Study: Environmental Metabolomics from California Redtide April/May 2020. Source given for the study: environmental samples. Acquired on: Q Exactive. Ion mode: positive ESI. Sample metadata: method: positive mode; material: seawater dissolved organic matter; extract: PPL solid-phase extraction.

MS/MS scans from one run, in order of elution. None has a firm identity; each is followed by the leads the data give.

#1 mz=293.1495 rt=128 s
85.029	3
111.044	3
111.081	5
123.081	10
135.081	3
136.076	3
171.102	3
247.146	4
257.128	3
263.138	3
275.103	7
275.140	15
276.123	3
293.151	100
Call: Mass differences fit NH3 to 276.123, H2O to 275.140, CH2O2 to 247.146. Likely formula C15H20N2O4 ([M+H]+, ion C15H21N2O4+). Estimated probability 0.81.
Chance of each structure for C15H20N2O4 [M+H]+: Epiderstatin, CC1CC(C)C(O)=NC1=CC(=O)CC1CC(=O)N=C(O)C1 (0.13); other (0.87)

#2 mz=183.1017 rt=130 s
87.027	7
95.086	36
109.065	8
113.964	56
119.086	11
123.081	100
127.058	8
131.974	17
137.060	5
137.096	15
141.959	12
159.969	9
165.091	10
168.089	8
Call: Mass differences fit CH2O2 + H2O to 119.086. Likely formula C10H14O3 ([M+H]+, ion C10H15O3+). Estimated probability 0.77.

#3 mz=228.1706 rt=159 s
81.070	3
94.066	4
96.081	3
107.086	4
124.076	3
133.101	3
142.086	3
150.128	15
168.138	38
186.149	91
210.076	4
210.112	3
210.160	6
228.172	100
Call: Tentative composition C11H22N3O2+. Estimated probability 0.80.

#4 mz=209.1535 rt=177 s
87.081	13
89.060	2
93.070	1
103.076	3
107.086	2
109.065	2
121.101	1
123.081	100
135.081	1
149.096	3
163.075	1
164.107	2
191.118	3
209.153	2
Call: Likely formula C13H20O2 ([M+H]+, ion C13H21O2+). Estimated probability 0.79.

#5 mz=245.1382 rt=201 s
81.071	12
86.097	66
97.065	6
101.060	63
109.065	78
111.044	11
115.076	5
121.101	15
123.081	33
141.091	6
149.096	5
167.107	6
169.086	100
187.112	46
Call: Low-mass fragments fit 111.044 C6H7O2+, 109.065 C7H9O+, 101.060 C5H9O2+, 86.097 C5H12N+, 81.071 C6H9+. Commonly read as 86.097 (leucine or isoleucine immonium), though other structures fit.

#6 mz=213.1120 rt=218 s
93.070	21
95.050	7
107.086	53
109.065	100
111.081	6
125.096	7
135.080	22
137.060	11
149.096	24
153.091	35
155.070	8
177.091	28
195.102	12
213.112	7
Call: Mass differences fit H2O to 195.102, 2 H2O to 177.091, C2H4O2 to 153.091. Likely formula C11H16O4 ([M+H]+, ion C11H17O4+). Estimated probability 0.89.

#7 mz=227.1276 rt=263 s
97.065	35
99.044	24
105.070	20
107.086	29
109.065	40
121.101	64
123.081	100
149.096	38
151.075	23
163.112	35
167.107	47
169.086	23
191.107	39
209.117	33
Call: Mass differences fit H2O to 209.117, 2 H2O to 191.107, C2H4O2 to 167.107, CH2O2 + H2O to 163.112. Likely formula C12H18O4 ([M+H]+, ion C12H19O4+). Estimated probability 0.84.

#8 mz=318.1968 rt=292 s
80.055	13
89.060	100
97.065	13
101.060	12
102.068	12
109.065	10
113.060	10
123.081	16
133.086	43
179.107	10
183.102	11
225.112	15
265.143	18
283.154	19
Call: Low-mass fragments fit 113.060 C6H9O2+, 109.065 C7H9O+, 101.060 C5H9O2+, 97.065 C6H9O+, 89.060 C4H9O2+. Commonly read as 89.060 (polyethylene glycol unit), though other structures fit.
